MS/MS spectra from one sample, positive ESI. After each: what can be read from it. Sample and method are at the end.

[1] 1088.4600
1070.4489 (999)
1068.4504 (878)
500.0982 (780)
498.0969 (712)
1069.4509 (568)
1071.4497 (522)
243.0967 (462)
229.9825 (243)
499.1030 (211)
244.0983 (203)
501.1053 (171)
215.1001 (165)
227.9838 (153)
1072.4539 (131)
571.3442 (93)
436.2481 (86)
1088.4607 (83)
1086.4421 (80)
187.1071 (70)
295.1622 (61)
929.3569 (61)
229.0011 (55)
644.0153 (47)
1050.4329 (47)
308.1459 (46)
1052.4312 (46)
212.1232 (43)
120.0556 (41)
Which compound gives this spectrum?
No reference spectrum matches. Formula: undetermined. Losses from the precursor: H2O to 1070.4489, HF to 1068.4504. Retention time: 2.3 min.

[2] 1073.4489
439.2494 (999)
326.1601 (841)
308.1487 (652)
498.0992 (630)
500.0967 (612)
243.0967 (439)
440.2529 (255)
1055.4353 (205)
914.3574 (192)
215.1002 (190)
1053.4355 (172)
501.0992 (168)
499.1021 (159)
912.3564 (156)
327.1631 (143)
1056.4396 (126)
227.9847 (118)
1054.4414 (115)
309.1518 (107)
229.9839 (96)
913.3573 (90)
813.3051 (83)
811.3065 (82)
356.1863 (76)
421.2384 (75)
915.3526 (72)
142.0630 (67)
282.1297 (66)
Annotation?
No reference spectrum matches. Formula: undetermined. Losses from the precursor: H2O to 1055.4353, HF to 1053.4355. Retention time: 3.5 min.

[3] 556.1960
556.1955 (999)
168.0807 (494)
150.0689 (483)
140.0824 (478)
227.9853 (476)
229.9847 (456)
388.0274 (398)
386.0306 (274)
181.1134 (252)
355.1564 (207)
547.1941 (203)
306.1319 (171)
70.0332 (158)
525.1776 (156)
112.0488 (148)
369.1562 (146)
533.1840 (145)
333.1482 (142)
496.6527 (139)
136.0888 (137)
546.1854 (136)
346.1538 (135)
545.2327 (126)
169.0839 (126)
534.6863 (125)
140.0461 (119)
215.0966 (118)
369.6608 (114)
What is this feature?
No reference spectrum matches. Ranked ion formulas (unconfirmed): C27H30N3O10+ (score 0.12, explains 75%). Retention time: 3.5 min.

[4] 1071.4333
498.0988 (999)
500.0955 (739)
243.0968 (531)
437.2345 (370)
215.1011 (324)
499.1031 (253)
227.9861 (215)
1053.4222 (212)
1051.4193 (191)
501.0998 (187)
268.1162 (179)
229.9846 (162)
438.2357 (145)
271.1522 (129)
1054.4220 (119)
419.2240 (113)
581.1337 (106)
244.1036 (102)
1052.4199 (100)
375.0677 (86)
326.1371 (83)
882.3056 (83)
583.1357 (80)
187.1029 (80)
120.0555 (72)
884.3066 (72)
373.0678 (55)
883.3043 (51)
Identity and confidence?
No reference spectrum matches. Formula: undetermined. Losses from the precursor: H2O to 1053.4222, HF to 1051.4193. Retention time: 3.8 min.

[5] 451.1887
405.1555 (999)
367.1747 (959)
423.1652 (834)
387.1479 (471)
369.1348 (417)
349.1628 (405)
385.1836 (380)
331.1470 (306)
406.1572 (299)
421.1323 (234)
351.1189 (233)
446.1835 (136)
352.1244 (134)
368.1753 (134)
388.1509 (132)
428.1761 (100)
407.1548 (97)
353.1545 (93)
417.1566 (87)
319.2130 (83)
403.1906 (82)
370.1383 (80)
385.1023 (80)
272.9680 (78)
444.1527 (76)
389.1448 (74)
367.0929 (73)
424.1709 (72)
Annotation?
Likely metal adduct ion. Retention time: 4.6 min.

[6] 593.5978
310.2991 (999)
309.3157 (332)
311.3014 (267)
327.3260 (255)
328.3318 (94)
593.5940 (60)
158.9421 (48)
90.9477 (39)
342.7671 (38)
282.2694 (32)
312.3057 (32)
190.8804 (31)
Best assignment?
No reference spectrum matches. Ranked ion formulas (unconfirmed): C38H77N2O2+ (score 0.20, explains 48%). Retention time: 9.2 min.

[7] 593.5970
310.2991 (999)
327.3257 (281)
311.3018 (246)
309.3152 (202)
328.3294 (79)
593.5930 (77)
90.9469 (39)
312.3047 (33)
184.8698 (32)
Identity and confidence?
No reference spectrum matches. Ranked ion formulas (unconfirmed): C38H77N2O2+ (score 0.20, explains 57%). Retention time: 9.2 min.

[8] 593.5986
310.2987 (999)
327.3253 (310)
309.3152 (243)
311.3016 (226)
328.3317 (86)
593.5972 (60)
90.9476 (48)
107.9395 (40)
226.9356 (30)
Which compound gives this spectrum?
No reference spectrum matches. Ranked ion formulas (unconfirmed): C38H77N2O2+ (score 0.25, explains 54%). Retention time: 9.2 min.

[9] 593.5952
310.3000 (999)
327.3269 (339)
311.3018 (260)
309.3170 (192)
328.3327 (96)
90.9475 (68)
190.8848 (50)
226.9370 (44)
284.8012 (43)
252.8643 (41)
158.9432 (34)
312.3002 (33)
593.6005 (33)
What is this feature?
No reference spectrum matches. Ranked ion formulas (unconfirmed): C38H77N2O2+ (score 0.23, explains 51%). Retention time: 9.3 min.

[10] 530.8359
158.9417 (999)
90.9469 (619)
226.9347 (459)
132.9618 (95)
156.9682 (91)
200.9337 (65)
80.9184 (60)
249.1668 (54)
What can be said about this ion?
Likely inorganic or metal-containing ion. Retention time: 9.6 min.

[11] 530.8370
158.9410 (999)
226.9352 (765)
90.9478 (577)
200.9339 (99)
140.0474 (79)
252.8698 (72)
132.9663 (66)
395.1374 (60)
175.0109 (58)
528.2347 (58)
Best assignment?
Likely inorganic or metal-containing ion. Retention time: 9.7 min.

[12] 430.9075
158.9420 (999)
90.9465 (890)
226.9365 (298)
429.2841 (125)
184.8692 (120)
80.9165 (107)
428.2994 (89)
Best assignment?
Likely inorganic or metal-containing ion. Retention time: 9.7 min.

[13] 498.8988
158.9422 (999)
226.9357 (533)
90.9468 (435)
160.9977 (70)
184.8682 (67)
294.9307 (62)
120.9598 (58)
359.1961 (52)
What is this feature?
Likely inorganic or metal-containing ion. Retention time: 9.7 min.

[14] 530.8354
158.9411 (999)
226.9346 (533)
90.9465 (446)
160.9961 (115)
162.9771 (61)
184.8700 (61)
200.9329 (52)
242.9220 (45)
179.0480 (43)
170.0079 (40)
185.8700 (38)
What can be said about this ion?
Likely inorganic or metal-containing ion. Retention time: 9.7 min.

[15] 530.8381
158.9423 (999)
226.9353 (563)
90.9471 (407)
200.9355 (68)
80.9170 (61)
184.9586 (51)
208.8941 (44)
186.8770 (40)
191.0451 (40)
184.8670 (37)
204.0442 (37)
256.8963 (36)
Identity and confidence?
Likely inorganic or metal-containing ion. Retention time: 9.8 min.

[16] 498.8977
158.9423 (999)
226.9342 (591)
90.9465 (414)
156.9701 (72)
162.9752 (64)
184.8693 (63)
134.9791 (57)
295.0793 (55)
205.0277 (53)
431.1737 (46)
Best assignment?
Likely inorganic or metal-containing ion. Retention time: 9.8 min.

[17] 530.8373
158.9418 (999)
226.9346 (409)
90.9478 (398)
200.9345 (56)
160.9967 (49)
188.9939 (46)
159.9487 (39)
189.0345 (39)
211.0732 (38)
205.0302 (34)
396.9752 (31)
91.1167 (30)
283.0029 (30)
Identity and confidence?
Likely inorganic or metal-containing ion. Retention time: 9.8 min.

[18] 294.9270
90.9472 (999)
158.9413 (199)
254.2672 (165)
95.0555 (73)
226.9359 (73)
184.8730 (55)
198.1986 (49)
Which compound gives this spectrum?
Likely inorganic or metal-containing ion. Retention time: 9.8 min.

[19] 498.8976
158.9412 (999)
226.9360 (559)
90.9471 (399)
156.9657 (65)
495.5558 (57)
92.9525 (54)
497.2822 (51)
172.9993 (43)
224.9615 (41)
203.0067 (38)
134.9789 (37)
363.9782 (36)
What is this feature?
Likely inorganic or metal-containing ion. Retention time: 9.8 min.

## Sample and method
Organism or sample type: Cyanobacteria
Mass spectrometer: maXis
Study design: Cyanobacteria crude extracts and solid-phase extraction (SPE) fractions were analysed by LC-MS/MS for molecular networking. The runs include extracts, fractions, pooled QC and methanol blanks, with no designed comparison between conditions.
Method: C18 reversed phase, ESI, maXis Q-TOF
Study: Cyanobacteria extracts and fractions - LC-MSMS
